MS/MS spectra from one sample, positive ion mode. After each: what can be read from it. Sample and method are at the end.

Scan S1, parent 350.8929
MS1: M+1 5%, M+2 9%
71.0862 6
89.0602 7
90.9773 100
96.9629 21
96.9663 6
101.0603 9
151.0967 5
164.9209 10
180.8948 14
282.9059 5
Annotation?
Likely inorganic or metal-containing ion. It comes off at 40 s. Energy setting: 27.5.

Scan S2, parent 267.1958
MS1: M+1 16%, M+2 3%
57.0707 9 C4H9+
67.0549 8 C5H7+
69.0706 10 C5H9+ loss of C11H18O3
81.0704 11 C6H9+ loss of C10H18O3
83.0861 9 C6H11+ loss of C10H16O3
89.0602 12
93.0704 8 C7H9+ loss of C9H18O3
95.0862 24 C7H11+ loss of C9H16O3
96.9637 12
98.9847 100
99.0809 9 C6H11O+ loss of C10H16O2
107.0859 8 C8H11+ loss of C8H16O3
109.0653 9 C7H9O+ loss of C9H18O2
109.1016 14 C8H13+ loss of C8H14O3
121.1013 8
123.1173 8
133.1015 16 C10H13+ loss of C6H14O3
137.0600 11 C8H9O2+ loss of C8H18O
139.1120 10 C9H15O+ loss of C7H12O2
147.1171 12 C11H15+ loss of C5H12O3
159.0420 33
163.1484 9 C12H19+ loss of C4H8O3
189.1640 11 C14H21+ loss of C2H6O3
203.1797 17 C15H23+ loss of CH2O2 + H2O
221.1904 10 C15H25O+ loss of CH2O2
231.1748 18 C16H23O+ loss of 2 H2O
249.1852 33 C16H25O2+ loss of H2O
267.1957 16 C16H27O3+ (precursor)
Which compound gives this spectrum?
The ion is C16H27O3+. It comes off at 41 s. Energy setting: 27.5.

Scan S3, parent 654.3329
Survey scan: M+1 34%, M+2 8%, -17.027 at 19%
57.0707 9 C4H9+
67.0551 5 C5H7+
69.0707 6 C5H9+
71.0864 6 C5H11+
81.0706 10 C6H9+
83.0863 5 C6H11+
87.0447 5 C4H7O2+
89.0603 11
95.0861 6 C7H11+
96.9625 13
96.9659 6
97.1018 6 C7H13+
109.1014 5 C8H13+
111.1171 5 C8H15+
123.1173 5
133.0862 7
263.2377 6 C18H31O+
337.0239 9
337.2738 9
339.2901 33 C21H39O3+
355.2849 9 C21H39O4+
371.1641 8
393.0858 11
525.1815 38 C25H35O8P2+ loss of C8H19N
581.2436 100 C29H43O8P2+ loss of C4H11N
601.5184 6
619.5292 5
637.3059 22 C33H51O8P2+ loss of NH3
Which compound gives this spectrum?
Tentative composition C33H54NO8P2+. This spectrum alone may not be enough to confirm it. It comes off at 42 s. Energy setting: 27.5.
Candidates for C33H50O8P2 [M+NH4]+, with the chance of each: CC(C)(C)c1ccc(OP2(=O)OCC3(CO2)COP(=O)(Oc2ccc(C(C)(C)C)cc2C(C)(C)C)OC3)c(C(C)(C)C)c1: 0.34; something else: 0.66

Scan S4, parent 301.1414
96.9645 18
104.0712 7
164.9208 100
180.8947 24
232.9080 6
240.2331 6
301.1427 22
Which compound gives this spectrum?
The ion is C16H22NaO4+. This ion alone may not settle the call. Much of the strong signal is not assigned to this ion. The spectrum may be mixed. It comes off at 42 s. Energy setting: 27.5.

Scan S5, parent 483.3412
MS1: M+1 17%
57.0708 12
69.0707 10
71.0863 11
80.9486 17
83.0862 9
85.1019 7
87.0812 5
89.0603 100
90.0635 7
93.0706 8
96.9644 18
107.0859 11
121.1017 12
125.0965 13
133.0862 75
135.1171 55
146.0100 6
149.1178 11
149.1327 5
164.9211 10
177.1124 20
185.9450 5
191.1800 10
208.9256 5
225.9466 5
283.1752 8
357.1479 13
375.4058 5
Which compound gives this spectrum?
Fragments with one fitting formula: 149.1327 C11H17+, 149.1178 C7H17O3+, 133.0862 C6H13O3+, 125.0965 C8H13O+, 107.0859 C8H11+, 93.0706 C7H9+, 89.0603 C4H9O2+, 87.0812 C5H11O+, 85.1019 C6H13+, 83.0862 C6H11+, 71.0863 C5H11+, 69.0707 C5H9+. It comes off at 42 s. Energy setting: 27.5.

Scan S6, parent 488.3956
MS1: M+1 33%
57.0708 45 C4H9+
79.0256 5
80.9485 9
84.9165 6
89.0604 11
90.9773 12
96.9631 46
96.9665 13
107.9673 6
109.1015 6 C8H13+
127.1121 51 C8H15O+
133.0860 11
145.1226 18 C8H17O2+
159.9361 6
164.9207 12
205.1805 6 C11H25O3+
215.1283 11 C11H19O4+
232.9417 7
247.2818 5
294.8796 20
313.2744 15 C19H37O3+ loss of C8H17NO3
327.2533 100 C19H35O4+ loss of C8H19NO2
343.1327 5
358.1503 6
399.7455 6
453.3580 7 C27H49O5+ loss of H2O + NH3
Identity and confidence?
Tentative composition C27H54NO6+. It comes off at 42 s. Energy setting: 27.5.

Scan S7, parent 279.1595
57.0708 16 C4H9+
59.0499 5 C3H7O+
67.0550 7 C5H7+
69.0706 4 C5H9+
71.0863 4 C5H11+
80.9486 100
81.0706 12 C6H9+ loss of C10H14O4
83.0862 6 C6H11+ loss of C10H12O4
87.0447 17 C4H7O2+ loss of C12H16O2
90.9772 13
93.0705 8 C7H9+ loss of C9H14O4
95.0498 6 C6H7O+ loss of C10H16O3
95.0861 14 C7H11+ loss of C9H12O4
96.9650 5
101.0602 18 C5H9O2+ loss of C11H14O2
107.0860 9 C8H11+ loss of C8H12O4
109.1017 9 C8H13+ loss of C8H10O4
121.1016 9
123.1171 6
135.0807 4 C9H11O+ loss of C7H12O3
135.1171 6
149.0236 59 C8H5O3+ loss of C8H18O
149.0965 6 C10H13O+ loss of C6H10O3
164.9210 8
167.0342 4 C8H7O4+ loss of C8H16
191.0705 8 C11H11O3+ loss of C5H12O
209.0815 11 C11H13O4+ loss of C5H10
Best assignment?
C16H23O4+; most likely C16H22O4 as [M+H]+. No structure assigned. The spectrum may be mixed. It comes off at 43 s. Energy setting: 27.5.
Candidates for C16H22O4 [M+H]+, with the chance of each: Dibutyl terephthalate, CCCCOC(=O)c1ccc(C(=O)OCCCC)cc1: 0.06; Dibutyl phthalate, CCCCOC(=O)c1ccccc1C(=O)OCCCC: 0.05; Diisobutyl phthalate, CC(C)COC(=O)c1ccccc1C(=O)OCC(C)C: 0.04; something else: 0.85

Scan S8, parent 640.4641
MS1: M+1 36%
57.0708 5 C4H9+
69.0707 8 C5H9+
83.0862 17 C6H11+
89.0603 59 C4H9O2+
93.0704 7 C7H9+
95.0860 10 C7H11+
96.9647 5
107.0706 6 C4H11O3+
107.0860 22 C8H11+
109.1016 10 C8H13+
121.1016 23
133.0862 65 C6H13O3+
135.1171 100
149.1175 12 C7H17O3+
149.1327 12 C11H17+
151.0967 5 C6H15O4+
177.1124 16 C8H17O4+
191.1797 26 C14H23+
195.1232 8 C8H19O5+
239.1491 13 C10H23O6+
283.1754 6 C12H27O7+
Best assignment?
Tentative composition C32H66NO11+. This spectrum alone may not be enough to confirm it. It comes off at 44 s. Energy setting: 27.5.

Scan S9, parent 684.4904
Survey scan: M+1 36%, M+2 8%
57.0707 6 C4H9+
69.0707 8 C5H9+
83.0862 14 C6H11+
89.0603 59 C4H9O2+
93.0705 9 C7H9+
95.0861 9 C7H11+
96.9624 5
96.9659 5
107.0859 21 C8H11+
109.1016 7 C8H13+
121.1015 23
133.0862 65 C6H13O3+
135.1171 100
149.1176 11 C7H17O3+
149.1328 11 C11H17+
177.1124 17 C8H17O4+
191.1797 19 C14H23+
195.1230 7 C8H19O5+
239.1489 10
283.1757 6 C12H27O7+
What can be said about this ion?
C34H70NO12+; most likely C34H66O12 as [M+NH4]+. No structure assigned. It comes off at 45 s. Energy setting: 27.5.
Candidates for C34H66O12 [M+NH4]+, with the chance of each: CC(C)CC(C)(C#CC(C)(CC(C)C)OCCOCCOCCOCCOCCO)OCCOCCOCCOCCOCCO: 0.35; something else: 0.65

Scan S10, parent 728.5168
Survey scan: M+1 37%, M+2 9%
57.0707 5 C4H9+
69.0707 10 C5H9+
83.0862 14 C6H11+
87.0447 4 C4H7O2+
87.0810 4 C5H11O+
89.0603 61 C4H9O2+
93.0705 8 C7H9+
95.0861 6 C7H11+
96.9653 10
107.0708 6 C4H11O3+
107.0860 26 C8H11+
109.1016 9 C8H13+
121.1015 25
133.0862 66 C6H13O3+
135.1171 100
149.1175 12 C7H17O3+
149.1330 8 C11H17+
177.1124 16 C8H17O4+
191.1797 21 C14H23+
195.1230 7 C8H19O5+
239.1490 7 C10H23O6+
283.1760 8 C12H27O7+
Best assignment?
Tentative composition C36H74NO13+. This spectrum alone may not be enough to confirm it. It comes off at 45 s. Energy setting: 27.5.
Candidates for C36H70O13 [M+NH4]+, with the chance of each: CCCCCCCCCC(=O)OCCOCCOCCOCCOCCOCCOCCOCCOCCOCCOC(=O)CCCCC: 0.12; CCCCC(CC)C(=O)OCCOCCOCCOCCOCCOCCOCCOCCOCCOCCOC(=O)C(CC)CCCC: 0.08; CCCCCCCC(=O)OCCOCCOCCOCCOCCOCCOCCOCCOCCOCCOC(=O)C(CC)CCCC: 0.04; something else: 0.76

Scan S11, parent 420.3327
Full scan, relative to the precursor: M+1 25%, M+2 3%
57.0707 6 C4H9+
69.0706 7 C5H9+
80.9485 42
83.0863 15 C6H11+
89.0603 39
90.9772 30
95.0861 28 C7H11+
96.9646 7
97.0652 7 C6H9O+
107.0707 6 C4H11O3+
107.0860 23 C8H11+
109.1016 18 C8H13+
121.1015 17
133.0861 27
135.1171 100
149.1176 8 C7H17O3+
149.1329 11 C11H17+
151.0966 13 C6H15O4+
153.1276 17 C10H17O+
158.9642 14
164.9205 14
177.1124 6
191.1794 21 C14H23+
195.1230 66 C8H19O5+
209.1902 12 C14H25O+
216.9229 22
226.9515 11
294.8792 7
Identity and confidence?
Tentative composition C22H46NO6+. It comes off at 45 s. Energy setting: 27.5.

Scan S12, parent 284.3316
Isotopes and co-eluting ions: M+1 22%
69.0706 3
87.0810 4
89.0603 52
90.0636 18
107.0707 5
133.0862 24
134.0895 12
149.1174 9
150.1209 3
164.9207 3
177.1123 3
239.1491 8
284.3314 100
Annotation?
Tentative composition C19H42N+. This spectrum alone may not be enough to confirm it. Much of the strong signal is not assigned to this ion. It comes off at 46 s. Energy setting: 27.5.

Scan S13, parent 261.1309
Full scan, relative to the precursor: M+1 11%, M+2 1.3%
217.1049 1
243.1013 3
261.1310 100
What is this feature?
Tentative composition C10H22NaO6+. It comes off at 47 s. Energy setting: 27.5.

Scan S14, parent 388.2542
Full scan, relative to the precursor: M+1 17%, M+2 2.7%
87.0447 8 C4H7O2+
87.0810 5 C5H11O+
89.0603 100 C4H9O2+ from *CCOCCO
107.0707 8 C4H11O3+ from *OCCOCCO
115.0565 7
133.0862 84 C6H13O3+ from *CCOCCOCCO
149.1174 15 C7H17O3+
159.0825 7
177.1124 19 C8H17O4+ from *CCOCCOCCOCCO
What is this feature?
Likely Octaethylene glycol, OCCOCCOCCOCCOCCOCCOCCOCCO (C16H34O9, [M+NH4]+). It comes off at 47 s. Energy setting: 27.5.
Candidates for C16H34O9 [M+NH4]+, with the chance of each: Octaethylene glycol, OCCOCCOCCOCCOCCOCCOCCOCCO: 0.89; something else: 0.11

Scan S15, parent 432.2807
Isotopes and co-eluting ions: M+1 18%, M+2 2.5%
87.0447 13 C4H7O2+
87.0811 5 C5H11O+
89.0603 100 C4H9O2+ from *CCOCCO
107.0707 9 C4H11O3+ from *OCCOCCO
115.0565 6
131.0706 6 C6H11O3+
133.0862 87 C6H13O3+ from *CCOCCOCCO
149.1175 15 C7H17O3+
159.0825 5
177.1124 17 C8H17O4+ from *CCOCCOCCOCCO
Best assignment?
Likely Nonaethylene glycol, OCCOCCOCCOCCOCCOCCOCCOCCOCCO (C18H38O10, [M+NH4]+). It comes off at 48 s. Energy setting: 27.5.
Candidates for C18H38O10 [M+NH4]+, with the chance of each: Nonaethylene glycol, OCCOCCOCCOCCOCCOCCOCCOCCOCCO: 0.85; something else: 0.15

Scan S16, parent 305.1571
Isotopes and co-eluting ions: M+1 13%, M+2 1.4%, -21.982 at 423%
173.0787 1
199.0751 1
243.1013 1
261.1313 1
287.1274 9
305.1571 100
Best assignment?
The ion is C12H26NaO7+. It comes off at 48 s. Energy setting: 27.5.

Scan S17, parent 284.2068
69.0707 5 C5H9+
87.0811 7 C5H11O+ loss of C7H19NO5
89.0239 28 C3H5O3+ loss of C9H25NO3
89.0603 100 C4H9O2+ loss of C8H21NO4
90.0637 27
107.0707 10 C4H11O3+ loss of C8H19NO3
117.0550 68 C5H9O3+ loss of C7H21NO3
131.0706 9 C6H11O3+ loss of C6H19NO3
133.0862 55 C6H13O3+ loss of C6H17NO3
134.0895 19
149.1175 16 C7H17O3+ loss of C5H13NO3
150.1208 5
177.1124 8
239.1491 17 C10H23O6+ loss of C2H7N
Annotation?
C12H30NO6+; most likely C12H26O6 as [M+NH4]+. No structure assigned. The spectrum may be mixed. It comes off at 48 s. Energy setting: 27.5.

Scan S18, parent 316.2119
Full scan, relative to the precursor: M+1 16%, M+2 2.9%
62.0609 6 C2H8NO+
87.0447 7 C4H7O2+
102.0918 100 C5H12NO+
123.1171 27
176.0921 8 C7H14NO4+ loss of C9H16O
183.1131 7
216.1233 35 C10H18NO4+ loss of C6H12O
274.1077 16
316.2122 59 C16H30NO5+ (precursor)
Which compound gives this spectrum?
Tentative composition C16H30NO5+. It comes off at 49 s. Energy setting: 27.5.
Candidates for C16H29NO5 [M+H]+, with the chance of each: COC(=O)CCC(=O)OCCN1C(C)(C)CC(O)CC1(C)C: 0.40; C=C(CC(=O)OC)OOCCN1C(C)(C)CC(O)CC1(C)C: 0.10; something else: 0.50

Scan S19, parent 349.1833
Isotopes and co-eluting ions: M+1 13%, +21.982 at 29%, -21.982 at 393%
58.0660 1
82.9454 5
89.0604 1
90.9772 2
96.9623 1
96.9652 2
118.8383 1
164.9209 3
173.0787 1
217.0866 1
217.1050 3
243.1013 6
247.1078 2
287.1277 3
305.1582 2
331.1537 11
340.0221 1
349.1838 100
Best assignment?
The ion is C14H30NaO8+. It comes off at 49 s. Energy setting: 27.5.

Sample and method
Species: Homo sapiens
Mass spectrometer: Thermo Q Exactive Orbitrap
Preparation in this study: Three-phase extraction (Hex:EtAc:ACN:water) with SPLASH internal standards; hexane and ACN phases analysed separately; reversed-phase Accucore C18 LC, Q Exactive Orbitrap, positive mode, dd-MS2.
Run details: extract: hexane phase (neutral lipids); clinical group: healthy; material: adipose tissue; extraction phase: HEX; chromatography: Reversed phase; Thermo Accucore C18 (150 x 2.1mm,2.6um)
Title: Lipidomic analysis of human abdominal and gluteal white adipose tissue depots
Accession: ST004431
